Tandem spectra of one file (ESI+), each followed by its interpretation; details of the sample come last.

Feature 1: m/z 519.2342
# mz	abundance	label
89.061	52	C4H9O2+
101.061	38	C5H9O2+
105.071	35	C8H9+
115.076	58	C6H11O2+
133.086	33	C6H13O3+
157.101	46	C12H13+
170.044	29
173.096	28	C12H13O+
185.133	76	C14H17+
211.112	50	C15H15O+
213.127	64	C15H17O+
237.127	53	C17H17O+
239.107	46	C16H15O2+
241.123	36	C16H17O2+
263.107	35	C18H15O2+
265.123	100	C18H17O2+
281.116	31
293.119	29	C19H17O3+
318.150	60
319.129	34	C16H19N2O5+
321.258	28	C24H33+
336.159	43	C21H22NO3+
339.268	34	C24H35O+
346.144	29	C19H22O6+•
364.154	33	C19H24O7+•
379.120	46
382.165	31	C22H24NO5+
414.300	52
Result: Ion formula probably C26H35N2O9+. This ion alone may not settle the call. tR 10.9 min.

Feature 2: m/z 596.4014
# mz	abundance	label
72.082	100	C4H10N+
73.085	4
86.097	48	C5H12N+
157.134	5	C8H17N2O+
161.092	13	C6H13N2O3+
167.143	5	C11H19O+
185.129	14	C9H17N2O2+
185.165	6	C10H21N2O+
213.160	8	C11H21N2O2+
224.165	25	C13H22NO2+
225.168	5
227.084	4
242.175	21	C13H24NO3+
267.136	4	C13H19N2O4+
295.237	10	C15H29N5O+•
313.212	6	C16H29N2O4+
323.233	26	C18H31N2O3+
324.236	5
337.250	5	C19H33N2O3+
341.244	41	C18H33N2O4+
342.247	9
355.262	7	C19H35N2O4+
384.292	5	C25H38NO2+
412.281	6	C21H38N3O5+
414.300	10	C26H40NO3+
454.326	8
455.327	5
497.375	4
Result: C30H54N5O7+; most likely C30H53N5O7 as [M+H]+. No structure assigned. A better scan would help confirm this. tR 10.9 min.
Chance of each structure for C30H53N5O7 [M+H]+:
- CCCCCCCCC1CC(=O)NCC(=O)NC(C(C)C)C(=O)NC(CC(C)C)C(=O)NC(C)C(=O)NC(C)C(=O)O1 (in silico): 0.05
- emericellamide D, CCCCCCC(C)C1CC(=O)NCC(=O)NC(C(C)C)C(=O)NC(CC(C)C)C(=O)NC(C)C(=O)NC(C)C(=O)O1: 0.03
- emericellamide C, CCCCCCCC1OC(=O)C(C)NC(=O)C(C)NC(=O)C(CC(C)C)NC(=O)C(C(C)C)NC(=O)CNC(=O)C1C: 0.03
- something else: 0.89

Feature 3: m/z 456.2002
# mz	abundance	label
117.055	100	C5H9O3+
135.081	26	C9H11O+
170.045	8	C7H8NO4+
173.097	18	C12H13O+
185.133	27	C14H17+
211.112	11	C15H15O+
213.128	24	C15H17O+
225.127	8	C16H17O+
227.083	78
228.087	24
229.080	67
237.127	20	C17H17O+
239.107	10	C16H15O2+
241.123	9	C16H17O2+
243.138	10	C16H19O2+
253.122	16	C17H17O2+
263.107	23	C18H15O2+
265.123	44	C18H17O2+
266.126	10
281.117	16	C18H17O3+
313.143	20	C19H21O4+
318.150	29	C21H20NO2+
319.133	10	C21H19O3+
336.160	21	C21H22NO3+
346.144	16	C22H20NO3+
364.154	13
378.170	16	C23H24NO4+ loss of C2H6O3
396.182	10	C23H26NO5+ loss of C2H4O2
Result: Ion formula probably C25H30NO7+. A better scan would help confirm this. tR 10.9 min.

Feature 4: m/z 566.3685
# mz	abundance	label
86.061	7	C4H8NO+
89.061	10
105.071	55	C8H9+
121.065	5	C8H9O+
132.066	35	C5H10NO3+
135.081	9	C9H11O+
150.076	7	C5H12NO4+
151.039	100	C8H7O3+
152.042	10
167.070	9	C9H11O3+
173.097	5	C12H13O+
207.102	6	C12H15O3+
215.179	6	C16H23+
227.084	8
311.092	9	C18H15O5+
321.258	19
322.262	5
339.268	27	C24H35O+
340.273	7
355.263	10	C24H35O2+
357.097	8
396.289	7
414.300	6
470.327	100	C29H44NO4+ loss of C2H8O4
471.330	35
488.338	15	C29H46NO5+ loss of C2H6O3
489.342	6
530.348	13	C31H48NO6+ loss of 2 H2O
Result: Ion formula probably C31H52NO8+. tR 10.9 min.

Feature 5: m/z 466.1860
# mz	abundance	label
73.066	6	C4H9O+
90.092	59	C4H12NO+
101.061	10	C5H9O2+
105.071	13	C8H9+
115.076	5	C6H11O2+
121.065	11	C8H9O+
135.081	34	C9H11O+
161.096	7	C11H13O+
167.026	10
209.117	12	C12H17O3+
227.083	100
228.087	9
247.112	7	C18H15O+
263.107	18	C18H15O2+
275.106	7	C19H15O2+
300.140	13	C21H18NO+
301.146	12	C21H19NO+•
302.153	7	C21H20NO+
318.148	15	C18H22O5+•
328.134	11	C22H18NO2+
337.252	14
346.143	8	C22H20NO3+
360.160	7	C23H22NO3+
378.170	9	C23H24NO4+ loss of C3H4O3
389.161	17	C21H25O7+ loss of C5H3N
406.163	7
412.284	8
448.174	5	C26H26NO6+ loss of H2O
Result: Ion formula probably C26H28NO7+. tR 10.9 min.

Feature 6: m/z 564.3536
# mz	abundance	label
76.040	29	C2H6NO2+
89.061	23
90.092	18	C4H12NO+
105.071	51	C8H9+
115.040	20	C5H7O3+
115.076	29	C6H11O2+
117.055	13	C5H9O3+
132.066	23	C5H10NO3+
133.087	11
135.081	69	C9H11O+
151.039	87	C8H7O3+
158.081	17	C7H12NO3+
173.096	45	C12H13O+
186.222	35	C12H28N+
187.225	30
191.108	16	C12H15O2+
209.117	30	C12H17O3+
215.180	24	C16H23+
229.159	14	C16H21O+
311.089	13
321.258	45	C24H33+
339.268	73	C24H35O+
340.272	17
414.300	100	C26H40NO3+
415.303	28
436.176	12
470.326	93	C29H44NO4+ loss of C2H6O4
488.338	17	C29H46NO5+ loss of C2H4O3
Result: Ion formula probably C31H50NO8+. tR 10.9 min.

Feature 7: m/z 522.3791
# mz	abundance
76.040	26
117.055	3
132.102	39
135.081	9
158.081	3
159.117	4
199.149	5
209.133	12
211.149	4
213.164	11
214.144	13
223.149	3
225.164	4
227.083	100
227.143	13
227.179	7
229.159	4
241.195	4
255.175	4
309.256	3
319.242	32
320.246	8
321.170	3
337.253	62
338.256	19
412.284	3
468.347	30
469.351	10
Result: Ion formula C30H52NO6+; adduct and structure open. tR 11.0 min.

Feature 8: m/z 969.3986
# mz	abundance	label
252.048	2
267.135	9
332.110	16	C15H19NNaO6+
333.112	3
335.125	6
342.095	2
401.136	4
418.163	12
419.167	3
436.173	4
450.188	2
478.184	4
496.194	100
497.198	29
498.201	3
Result: Ion formula probably C50H62N2NaO16+. tR 11.0 min.

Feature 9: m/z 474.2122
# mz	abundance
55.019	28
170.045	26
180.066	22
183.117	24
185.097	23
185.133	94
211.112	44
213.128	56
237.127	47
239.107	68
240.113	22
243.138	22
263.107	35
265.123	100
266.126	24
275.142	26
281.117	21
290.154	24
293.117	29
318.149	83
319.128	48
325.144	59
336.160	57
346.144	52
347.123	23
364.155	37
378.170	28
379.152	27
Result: Likely calcium adduct ion: CaC16H39N4O7Cl+. tR 11.1 min.

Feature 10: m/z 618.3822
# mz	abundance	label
117.055	1
135.081	1
227.084	2
319.088	1
430.305	1
476.308	3
477.312	1
501.341	3	C26H46N4NaO4+
502.345	1
529.336	1	C27H46N4NaO5+ loss of C3H7NO2
547.347	22	C27H48N4NaO6+ loss of C3H5NO
548.349	7
549.354	1
556.363	1
557.364	1
618.384	100	C30H53N5NaO7+ precursor
Result: C30H53N5NaO7+; most likely C30H53N5O7 as [M+Na]+. No structure assigned. This ion alone may not settle the call. tR 11.1 min.

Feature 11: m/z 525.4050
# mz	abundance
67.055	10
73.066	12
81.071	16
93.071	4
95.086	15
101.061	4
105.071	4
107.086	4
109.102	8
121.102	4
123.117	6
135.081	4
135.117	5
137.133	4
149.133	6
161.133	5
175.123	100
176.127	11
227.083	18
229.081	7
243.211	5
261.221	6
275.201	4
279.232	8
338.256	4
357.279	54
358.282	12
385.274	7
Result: Fragments with one fitting formula: 149.133 C11H17+, 135.117 C10H15+, 123.117 C9H15+, 109.102 C8H13+, 95.086 C7H11+, 81.071 C6H9+, 73.066 C4H9O+, 67.055 C5H7+. Ranked ion formulas (unconfirmed): C33H53N2O3+ (86% of fragment height). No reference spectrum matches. tR 11.1 min.

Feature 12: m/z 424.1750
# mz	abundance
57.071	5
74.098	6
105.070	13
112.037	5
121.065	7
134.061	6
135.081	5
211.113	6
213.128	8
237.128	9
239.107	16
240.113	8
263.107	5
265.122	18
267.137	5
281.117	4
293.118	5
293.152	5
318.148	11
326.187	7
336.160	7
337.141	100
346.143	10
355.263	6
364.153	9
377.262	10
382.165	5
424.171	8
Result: Ion formula probably C24H26NO6+. This ion alone may not settle the call. tR 11.1 min.

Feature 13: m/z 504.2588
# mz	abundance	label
73.029	12	C3H5O2+
73.066	15	C4H9O+
81.071	13	C6H9+
89.061	12
101.060	37	C5H9O2+
105.070	13	C8H9+
115.076	20	C6H11O2+
130.160	100	C8H20N+
132.102	18	C6H14NO2+
135.081	14	C9H11O+
170.045	14	C7H8NO4+
185.133	30	C14H17+
211.112	16	C15H15O+
213.128	26	C15H17O+
227.084	34
239.107	21	C16H15O2+
241.123	17	C16H17O2+
245.154	14	C16H21O2+
251.090	20
258.097	18	C11H16NO6+
265.122	13	C18H17O2+
318.150	18
319.243	15	C24H31+
336.160	20
337.252	23	C24H33O+
346.142	13	C19H22O6+•
364.156	18
468.348	13
Result: C27H38NO8+; most likely C27H37NO8 as [M+H]+. No structure assigned. tR 11.1 min.

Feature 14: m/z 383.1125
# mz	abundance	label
105.071	4	C8H9+
151.039	100	C8H7O3+
152.043	10
177.091	2
205.086	22	C12H13O3+
206.090	2
233.081	54	C13H13O4+
234.084	8
Result: C21H19O7+; most likely C21H18O7 as [M+H]+. No structure assigned. tR 11.1 min.
Chance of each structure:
- mitorubrin, CC=CC1=CC2=CC(=O)C(C)(OC(=O)c3c(C)cc(O)cc3O)C(=O)C2=CO1 as [M+H]+: 0.32
- Talaraculone F, Cc1cc(O)cc(O)c1C(=O)OC1C2=COC(C=CCO)=CC2=CC(=O)C1(C)O as [M+H-H2O]+: 0.06
- Purpurquinone C, CC=CC1=CC2=CC(=O)C(C)(OC(=O)c3c(C)cc(O)cc3O)C(=O)C2(O)CO1 as [M+H-H2O]+: 0.05
- something else: 0.57

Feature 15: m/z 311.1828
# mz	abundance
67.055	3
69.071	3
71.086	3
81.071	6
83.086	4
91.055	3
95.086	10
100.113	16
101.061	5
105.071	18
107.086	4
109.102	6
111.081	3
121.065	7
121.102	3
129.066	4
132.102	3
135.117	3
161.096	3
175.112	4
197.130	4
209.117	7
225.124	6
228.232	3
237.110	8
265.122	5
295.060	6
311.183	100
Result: Fragments with one fitting formula: 135.117 C10H15+, 121.102 C9H13+, 109.102 C8H13+, 107.086 C8H11+, 105.071 C8H9+, 101.061 C5H9O2+, 100.113 C6H14N+, 95.086 C7H11+, 91.055 C7H7+, 83.086 C6H11+, 81.071 C6H9+, 71.086 C5H11+, 69.071 C5H9+, 67.055 C5H7+. No formula scored well. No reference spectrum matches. tR 11.1 min.

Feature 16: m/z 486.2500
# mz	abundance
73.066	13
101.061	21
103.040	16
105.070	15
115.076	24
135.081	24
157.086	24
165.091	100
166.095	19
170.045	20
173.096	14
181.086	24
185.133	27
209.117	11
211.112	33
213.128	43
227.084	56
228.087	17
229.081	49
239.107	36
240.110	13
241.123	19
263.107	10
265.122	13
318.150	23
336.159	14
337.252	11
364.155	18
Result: Fragments with one fitting formula: 105.070 C8H9+, 103.040 C4H7O3+, 101.061 C5H9O2+, 73.066 C4H9O+. No formula scored well. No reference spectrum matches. tR 11.1 min.

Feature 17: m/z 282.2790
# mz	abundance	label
57.071	19	C4H9+
67.055	18	C5H7+
69.071	29	C5H9+
71.086	21	C5H11+
73.066	14	C4H9O+
81.071	32	C6H9+
83.086	20	C6H11+
89.061	57
95.086	39	C7H11+
97.102	16	C7H13+
100.113	8	C6H14N+
105.071	28	C8H9+
107.086	24	C8H11+
109.102	27	C8H13+
115.076	18
121.102	20	C9H13+
130.066	13
133.065	13
133.086	19
133.102	13	C10H13+
135.081	34
135.117	19	C10H15+
151.039	21
193.087	20
211.097	13
237.127	13
252.268	13	C17H34N+ loss of CH2O
282.279	100	C18H36NO+ precursor
Result: Ion formula probably C18H36NO+. tR 11.1 min.

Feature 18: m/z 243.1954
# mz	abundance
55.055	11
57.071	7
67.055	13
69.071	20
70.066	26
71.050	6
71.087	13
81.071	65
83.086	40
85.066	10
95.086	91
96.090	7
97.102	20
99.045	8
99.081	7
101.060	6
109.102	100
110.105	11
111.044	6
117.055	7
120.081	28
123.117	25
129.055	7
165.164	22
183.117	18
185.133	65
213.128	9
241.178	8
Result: Fragments with one fitting formula: 165.164 C12H21+, 123.117 C9H15+, 117.055 C5H9O3+, 109.102 C8H13+, 101.060 C5H9O2+, 99.081 C6H11O+, 99.045 C5H7O2+, 97.102 C7H13+, 95.086 C7H11+, 85.066 C5H9O+, 83.086 C6H11+, 81.071 C6H9+, 71.087 C5H11+, 71.050 C4H7O+, 69.071 C5H9+, 67.055 C5H7+, 57.071 C4H9+, 55.055 C4H7+. No formula scored well. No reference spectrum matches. tR 11.1 min.

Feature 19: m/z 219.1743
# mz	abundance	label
57.071	6	C4H9+
71.087	9	C5H11+
73.066	3	C4H9O+
89.061	12
95.086	2	C7H11+
101.061	6
105.071	3	C8H9+
107.071	7
119.086	3	C9H11+
121.029	7
121.065	2	C8H9O+ loss of C7H14
121.102	2	C9H13+ loss of C6H10O
129.055	4
133.102	2	C10H13+ loss of C5H10O
134.957	2
135.117	3	C10H15+ loss of C5H8O
150.951	2
159.117	14	C12H15+ loss of C3H8O
160.120	2
161.097	2	C11H13O+ loss of C4H10
161.133	6	C12H17+ loss of C3H6O
187.112	2
189.128	2	C13H17O+ loss of C2H6
203.144	5	C14H19O+ loss of CH4
203.180	2
205.159	38	C14H21O+ loss of CH2
206.163	3
219.175	100	C15H23O+ precursor
Result: Ion formula C15H23O+; adduct and structure open. A better scan would help confirm this. tR 11.1 min.
Chance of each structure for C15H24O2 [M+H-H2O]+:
- 2,6-di-tert-butyl-4-methoxyphenol, COc1cc(C(C)(C)C)c(O)c(C(C)(C)C)c1: 0.10
- 3,5-Di-tert-butyl-4-hydroxybenzyl alcohol, CC(C)(C)c1cc(CO)cc(C(C)(C)C)c1O: 0.09
- something else: 0.81

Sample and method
Species: Fusarium fujikuroi
Instrument: Q Exactive
This injection: medium: low-nitrogen ICI medium (6 mM NH4NO3); treatment: unconditioned medium control; material: culture extract
Title: Fusarium
Repository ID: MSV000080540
